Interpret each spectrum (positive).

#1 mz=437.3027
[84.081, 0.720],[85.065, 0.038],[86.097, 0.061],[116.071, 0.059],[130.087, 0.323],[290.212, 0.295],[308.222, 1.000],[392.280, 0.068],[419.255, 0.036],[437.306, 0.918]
Small ions: 130.087 C6H12NO2+, 116.071 C5H10NO2+, 86.097 C5H12N+, 84.081 C5H10N+. Ranked ion formulas (unconfirmed): C24H41N2O5+ (score 0.34, explains 88%). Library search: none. Elutes at 4.7 min.

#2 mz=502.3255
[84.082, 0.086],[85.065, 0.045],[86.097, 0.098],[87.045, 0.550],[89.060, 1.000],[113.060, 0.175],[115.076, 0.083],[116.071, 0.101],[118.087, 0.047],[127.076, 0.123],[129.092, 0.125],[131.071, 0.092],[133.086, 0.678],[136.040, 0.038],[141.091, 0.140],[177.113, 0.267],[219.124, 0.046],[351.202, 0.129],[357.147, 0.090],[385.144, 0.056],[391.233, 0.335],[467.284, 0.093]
Small ions: 141.091 C8H13O2+, 133.086 C6H13O3+, 131.071 C6H11O3+, 129.092 C7H13O2+, 127.076 C7H11O2+, 116.071 C5H10NO2+, 115.076 C6H11O2+, 113.060 C6H9O2+, 89.060 C4H9O2+, 87.045 C4H7O2+, 86.097 C5H12N+, 84.082 C5H10N+. No formula scored well. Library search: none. Elutes at 4.7 min.

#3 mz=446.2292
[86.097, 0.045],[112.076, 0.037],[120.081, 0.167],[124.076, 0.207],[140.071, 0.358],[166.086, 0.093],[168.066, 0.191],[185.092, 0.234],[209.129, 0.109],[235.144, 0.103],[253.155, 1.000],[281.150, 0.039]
Ranked ion formulas (unconfirmed): C23H32N3O6+ (score 0.68, explains 96%). If right, neutral C23H31N3O6, [M+H]+. Under C23H32N3O6+: main product ions: 253.155 C13H21N2O3+, 235.144 C13H19N2O2+, 209.129 C11H17N2O2+, 185.092 C8H13N2O3+, 168.066 C8H10NO3+, 166.086 C9H12NO2+, 140.071 C7H10NO2+, 124.076 C7H10NO+, 120.081 C8H10N+, 86.097 C5H12N+. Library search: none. Elutes at 4.7 min.

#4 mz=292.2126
[81.071, 0.098] C6H9+,[87.045, 0.237] C4H7O2+,[93.070, 0.156] C7H9+,[95.086, 0.225] C7H11+,[99.045, 1.000] C5H7O2+,[99.081, 0.100] C6H11O+,[109.102, 0.116] C8H13+,[111.081, 0.376] C7H11O+,[113.060, 0.108] C6H9O2+,[115.039, 0.260] C5H7O3+,[117.055, 0.474] C5H9O3+,[119.086, 0.105] C9H11+,[123.081, 0.285] C8H11O+,[139.075, 0.614] C8H11O2+,[157.086, 0.099] C8H13O3+,[161.133, 0.096] C12H17+,[175.148, 0.175] C13H19+,[193.159, 0.102] C13H21O+ loss of CH9NO4,[195.138, 0.092] C12H19O2+ loss of C2H11NO3,[203.143, 0.129] C14H19O+ loss of H11NO4,[221.154, 0.520] C14H21O2+ loss of H9NO3,[239.164, 0.304] C14H23O3+ loss of 2 H2O + NH3
Tentatively the lipid FA 14:1;O3 (C14H26O5, [M+NH4]+). Elutes at 4.8 min.

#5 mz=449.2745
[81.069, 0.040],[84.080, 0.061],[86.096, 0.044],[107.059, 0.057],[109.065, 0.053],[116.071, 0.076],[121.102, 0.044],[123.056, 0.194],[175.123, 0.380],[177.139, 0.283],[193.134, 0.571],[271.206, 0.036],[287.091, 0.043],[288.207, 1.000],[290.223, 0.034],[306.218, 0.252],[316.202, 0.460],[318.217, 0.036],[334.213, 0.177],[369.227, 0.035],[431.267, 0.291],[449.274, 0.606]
Small ions: 123.056 C6H7N2O+, 116.071 C5H10NO2+, 109.065 C7H9O+. Ranked ion formulas (unconfirmed): C23H37N4O5+ (score 0.19, explains 86%). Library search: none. Elutes at 4.8 min.

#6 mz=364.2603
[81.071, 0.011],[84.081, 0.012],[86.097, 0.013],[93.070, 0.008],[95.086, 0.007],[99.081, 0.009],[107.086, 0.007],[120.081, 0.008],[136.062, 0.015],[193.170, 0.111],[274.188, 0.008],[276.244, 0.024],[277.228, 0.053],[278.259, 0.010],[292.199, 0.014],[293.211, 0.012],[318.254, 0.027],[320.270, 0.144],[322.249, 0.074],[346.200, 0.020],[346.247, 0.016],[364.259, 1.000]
Tentative composition C18H36NO6+. The selected precursor is its M+2 isotope peak. Elutes at 4.8 min.

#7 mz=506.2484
[84.081, 0.140] C5H10N+,[86.097, 0.291] C5H12N+,[110.071, 0.074] C5H8N3+,[116.071, 0.189] C5H10NO2+,[120.081, 0.180] C8H10N+,[128.071, 0.071] C6H10NO2+,[136.076, 0.121] C8H10NO+,[154.086, 0.297] C8H12NO2+,[182.081, 1.000] C9H12NO3+,[200.092, 0.608] C9H14NO4+,[210.076, 0.099] C10H12NO4+,[227.103, 0.160] C10H15N2O4+,[249.160, 0.081] C14H21N2O2+,[251.139, 0.121] C13H19N2O3+,[267.171, 0.172] C14H23N2O3+,[277.154, 0.093] C15H21N2O3+,[295.165, 0.808] C15H23N2O4+,[313.177, 0.077] C15H25N2O5+,[323.160, 0.151] C16H23N2O5+,[341.171, 0.091] C16H25N2O6+,[460.243, 0.089],[488.238, 0.594]
C25H36N3O8+; most likely C25H35N3O8 as [M+H]+. No structure assigned. Elutes at 4.8 min.

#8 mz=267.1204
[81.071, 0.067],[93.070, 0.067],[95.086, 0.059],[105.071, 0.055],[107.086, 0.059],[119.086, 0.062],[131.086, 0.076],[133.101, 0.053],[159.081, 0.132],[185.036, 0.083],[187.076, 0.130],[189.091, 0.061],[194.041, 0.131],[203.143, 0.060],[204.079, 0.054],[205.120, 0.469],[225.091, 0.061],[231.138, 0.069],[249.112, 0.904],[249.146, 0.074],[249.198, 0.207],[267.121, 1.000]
Tentative composition C12H20NaO5+. Elutes at 4.9 min.

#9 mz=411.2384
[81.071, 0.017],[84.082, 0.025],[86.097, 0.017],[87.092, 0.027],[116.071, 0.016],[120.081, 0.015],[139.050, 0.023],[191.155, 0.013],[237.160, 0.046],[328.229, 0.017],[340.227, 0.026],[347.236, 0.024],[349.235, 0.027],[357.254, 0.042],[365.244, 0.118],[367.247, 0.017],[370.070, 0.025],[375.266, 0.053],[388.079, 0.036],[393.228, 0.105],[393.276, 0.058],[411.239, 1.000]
Precursor loses H2O to 393.228. Small ions: 139.050 C6H7N2O2+, 120.081 C8H10N+, 116.071 C5H10NO2+, 87.092 C4H11N2+, 86.097 C5H12N+, 84.082 C5H10N+, 81.071 C6H9+. No formula scored well. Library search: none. Elutes at 4.9 min.

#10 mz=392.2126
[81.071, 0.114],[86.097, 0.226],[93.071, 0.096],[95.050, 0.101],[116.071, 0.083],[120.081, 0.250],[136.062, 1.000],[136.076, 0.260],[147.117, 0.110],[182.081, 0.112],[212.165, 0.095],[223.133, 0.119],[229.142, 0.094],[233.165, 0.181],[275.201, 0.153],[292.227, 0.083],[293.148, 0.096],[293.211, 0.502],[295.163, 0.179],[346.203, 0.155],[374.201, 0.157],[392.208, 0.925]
Small ions: 147.117 C11H15+, 136.062 C5H6N5+, 120.081 C8H10N+, 116.071 C5H10NO2+, 95.050 C6H7O+, 93.071 C7H9+, 86.097 C5H12N+, 81.071 C6H9+. No formula scored well. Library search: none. Elutes at 4.9 min.

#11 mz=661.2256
[221.096, 0.054] C16H13O+,[225.091, 0.033],[249.091, 0.110] C17H13O2+,[253.086, 0.036],[267.102, 0.312] C17H15O3+,[277.086, 0.041] C18H13O3+,[295.097, 1.000] C18H15O4+,[313.107, 0.116] C18H17O5+
Tentative composition C36H37O12+. Elutes at 4.9 min.

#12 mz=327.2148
[79.055, 0.276] C6H7+,[81.071, 0.538] C6H9+,[93.070, 0.343] C7H9+,[95.086, 0.384] C7H11+,[97.065, 0.462] C6H9O+,[99.081, 0.712] C6H11O+,[105.070, 0.233] C8H9+,[107.086, 0.390] C8H11+,[109.065, 0.252] C7H9O+,[109.102, 0.219] C8H13+,[112.112, 0.209],[119.086, 0.289] C9H11+,[121.102, 0.281],[123.081, 0.244] C8H11O+,[125.096, 0.233] C8H13O+,[131.086, 0.307] C10H11+,[133.101, 0.216] C10H13+,[237.161, 0.343],[273.185, 0.666] C18H25O2+ loss of 3 H2O,[291.196, 1.000] C18H27O3+ loss of 2 H2O,[309.205, 0.276],[327.216, 0.470] precursor
C18H31O5+; most likely C18H30O5 as [M+H]+. No structure assigned. Elutes at 4.9 min.

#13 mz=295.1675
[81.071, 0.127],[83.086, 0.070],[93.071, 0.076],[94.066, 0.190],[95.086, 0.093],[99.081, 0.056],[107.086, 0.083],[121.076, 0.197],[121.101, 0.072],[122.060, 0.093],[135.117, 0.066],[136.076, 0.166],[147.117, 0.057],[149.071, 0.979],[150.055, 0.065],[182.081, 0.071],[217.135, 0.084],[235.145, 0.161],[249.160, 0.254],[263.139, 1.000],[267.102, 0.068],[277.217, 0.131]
Small ions: 147.117 C11H15+, 135.117 C10H15+, 122.060 C7H8NO+, 121.076 C7H9N2+, 107.086 C8H11+, 99.081 C6H11O+, 95.086 C7H11+, 94.066 C6H8N+, 93.071 C7H9+, 83.086 C6H11+, 81.071 C6H9+. No formula scored well. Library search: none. Elutes at 5.0 min.

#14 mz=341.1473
[81.071, 0.022] C6H9+,[84.081, 0.025] C5H10N+,[93.071, 0.014],[95.050, 0.016],[95.086, 0.019] C7H11+,[107.086, 0.014],[109.065, 0.016],[109.102, 0.017] C8H13+,[111.081, 0.029] C7H11O+,[121.102, 0.017],[147.065, 0.026] C6H11O4+,[198.066, 0.019],[217.071, 0.432] C10H12NNaO3+•,[287.164, 0.023],[295.181, 0.046],[300.061, 0.054],[305.176, 0.019],[313.152, 0.043] C16H22N2NaO3+ loss of CO,[318.072, 0.016],[323.094, 0.015],[323.187, 0.020],[341.149, 1.000] precursor
Tentative composition C17H22N2NaO4+. Elutes at 5.0 min.

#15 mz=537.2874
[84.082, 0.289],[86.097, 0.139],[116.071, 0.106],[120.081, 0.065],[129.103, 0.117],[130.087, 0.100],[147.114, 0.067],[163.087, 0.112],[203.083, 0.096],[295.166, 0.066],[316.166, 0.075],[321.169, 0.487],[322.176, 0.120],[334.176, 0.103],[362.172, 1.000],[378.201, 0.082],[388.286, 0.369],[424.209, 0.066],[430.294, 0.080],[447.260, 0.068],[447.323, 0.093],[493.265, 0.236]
Small ions: 130.087 C6H12NO2+, 129.103 C6H13N2O+, 120.081 C8H10N+, 116.071 C5H10NO2+, 86.097 C5H12N+, 84.082 C5H10N+. No formula scored well. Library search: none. Elutes at 5.1 min.

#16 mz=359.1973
[93.071, 0.041] C7H9+,[95.086, 0.047] C7H11+,[130.066, 0.058] C9H8N+,[144.081, 0.244] C10H10N+,[168.081, 0.068] C12H10N+,[180.081, 0.346] C13H10N+,[188.071, 0.089] C11H10NO2+,[196.076, 0.086] C13H10NO+,[216.142, 0.070],[260.145, 0.039],[278.154, 0.056] C19H20NO+ loss of CH7NO3,[282.149, 0.107] C18H20NO2+ loss of C2H7NO2,[286.180, 0.313] C18H24NO2+ loss of C2H3NO2,[287.145, 0.070],[296.165, 0.076] C19H22NO2+ loss of CH5NO2,[298.180, 0.046] C19H24NO2+ loss of CH3NO2,[306.150, 0.063] C20H20NO2+ loss of 2 H2O + NH3,[313.191, 0.038],[324.160, 0.213] C20H22NO3+ loss of H2O + NH3,[341.125, 0.063],[342.170, 1.000] C20H24NO4+ loss of NH3,[359.200, 0.373] precursor
C20H27N2O4+; most likely C20H26N2O4 as [M+H]+. No structure assigned. Elutes at 5.1 min.
Candidates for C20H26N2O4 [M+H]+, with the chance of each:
O=C(O)CCCCCCCC1NC(C(=O)O)Cc2c1[nH]c1ccccc21 (in silico) 0.17
not listed 0.83

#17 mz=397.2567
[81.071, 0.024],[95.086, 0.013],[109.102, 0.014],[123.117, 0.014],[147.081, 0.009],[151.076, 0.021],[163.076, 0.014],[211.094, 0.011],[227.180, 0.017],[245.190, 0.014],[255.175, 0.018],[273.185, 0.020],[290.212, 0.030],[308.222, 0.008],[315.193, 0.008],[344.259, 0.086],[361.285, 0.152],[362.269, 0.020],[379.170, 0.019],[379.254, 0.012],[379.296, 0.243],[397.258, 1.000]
Tentative composition C20H38NaO6+. This ion alone may not settle the call. Elutes at 5.1 min.

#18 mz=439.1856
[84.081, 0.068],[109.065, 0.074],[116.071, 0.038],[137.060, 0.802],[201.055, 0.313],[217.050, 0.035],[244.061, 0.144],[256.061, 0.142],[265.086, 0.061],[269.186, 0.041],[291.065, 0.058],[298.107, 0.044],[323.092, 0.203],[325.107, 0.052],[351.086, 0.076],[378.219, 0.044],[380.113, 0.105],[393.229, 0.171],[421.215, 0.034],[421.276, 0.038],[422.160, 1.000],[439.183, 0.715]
Precursor loses NH3 to 422.160, C3H9N to 380.113. Ranked ion formulas (unconfirmed): C24H27N2O6+ (score 0.60, explains 89%). Under C24H27N2O6+: main product ions: 422.160 C24H24NO6+, 380.113 C21H18NO6+, 351.086 C20H15O6+, 325.107 C19H17O5+, 323.092 C19H15O5+, 298.107 C17H16NO4+, 291.065 C18H11O4+, 265.086 C17H13O3+, 256.061 C14H10NO4+, 244.061 C13H10NO4+, 201.055 C12H9O3+, 137.060 C8H9O2+, 109.065 C7H9O+, 84.081 C5H10N+. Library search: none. Elutes at 5.2 min.

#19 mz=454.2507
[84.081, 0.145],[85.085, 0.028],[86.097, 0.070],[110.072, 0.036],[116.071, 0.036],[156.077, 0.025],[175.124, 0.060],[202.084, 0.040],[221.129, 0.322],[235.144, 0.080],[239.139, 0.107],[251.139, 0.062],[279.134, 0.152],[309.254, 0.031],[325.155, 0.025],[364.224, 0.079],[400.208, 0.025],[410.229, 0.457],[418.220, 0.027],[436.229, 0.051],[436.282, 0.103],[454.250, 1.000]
Small ions: 156.077 C6H10N3O2+, 116.071 C5H10NO2+, 86.097 C5H12N+, 84.081 C5H10N+. No formula scored well. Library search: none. Elutes at 5.2 min.

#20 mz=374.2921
[81.071, 0.186] C6H9+,[93.070, 0.154] C7H9+,[95.086, 0.181] C7H11+,[105.070, 0.092] C8H9+,[107.086, 0.117] C8H11+,[109.102, 0.139] C8H13+,[119.086, 0.109] C9H11+,[121.102, 0.130],[133.101, 0.100] C10H13+,[135.117, 0.101] C10H15+,[136.062, 0.139],[170.060, 0.764],[172.133, 0.222] C9H18NO2+,[209.117, 0.099],[275.164, 0.147],[302.248, 0.119] C20H32NO+ loss of H8O4,[303.232, 0.141] C20H31O2+ loss of H9NO3,[320.259, 0.729] C20H34NO2+ loss of 3 H2O,[333.063, 0.439],[338.269, 0.704] C20H36NO3+ loss of 2 H2O,[356.280, 0.740] C20H38NO4+ loss of H2O,[374.289, 1.000] precursor
C20H40NO5+; most likely C20H39NO5 as [M+H]+. No structure assigned. Elutes at 5.2 min.

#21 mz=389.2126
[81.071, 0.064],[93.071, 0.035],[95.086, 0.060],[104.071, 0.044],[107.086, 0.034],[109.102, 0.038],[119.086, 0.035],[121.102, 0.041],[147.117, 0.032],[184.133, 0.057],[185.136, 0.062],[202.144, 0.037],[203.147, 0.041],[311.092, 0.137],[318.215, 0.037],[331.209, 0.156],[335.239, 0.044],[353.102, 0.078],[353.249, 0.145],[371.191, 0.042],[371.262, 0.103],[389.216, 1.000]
Small ions: 147.117 C11H15+, 119.086 C9H11+, 109.102 C8H13+, 107.086 C8H11+, 104.071 C4H10NO2+, 95.086 C7H11+, 93.071 C7H9+, 81.071 C6H9+. No formula scored well. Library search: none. Elutes at 5.2 min.

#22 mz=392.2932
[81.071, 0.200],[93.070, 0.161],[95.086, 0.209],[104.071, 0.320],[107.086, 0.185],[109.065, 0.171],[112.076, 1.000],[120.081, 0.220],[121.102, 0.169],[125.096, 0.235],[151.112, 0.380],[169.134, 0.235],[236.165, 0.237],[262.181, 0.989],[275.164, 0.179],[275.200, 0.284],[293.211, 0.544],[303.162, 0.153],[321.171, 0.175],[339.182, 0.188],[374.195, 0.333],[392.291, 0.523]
Small ions: 151.112 C10H15O+, 125.096 C8H13O+, 120.081 C8H10N+, 112.076 C6H10NO+, 109.065 C7H9O+, 107.086 C8H11+, 104.071 C4H10NO2+, 95.086 C7H11+, 93.070 C7H9+, 81.071 C6H9+. No formula scored well. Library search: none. Elutes at 5.2 min.

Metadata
Organism or sample type: Mus musculus
Instrument: Q Exactive
Preparation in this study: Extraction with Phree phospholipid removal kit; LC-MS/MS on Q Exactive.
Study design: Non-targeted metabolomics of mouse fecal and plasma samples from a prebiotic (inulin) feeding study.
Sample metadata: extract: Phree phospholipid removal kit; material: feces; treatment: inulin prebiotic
Project: Plasma and Fecal Samples
Repository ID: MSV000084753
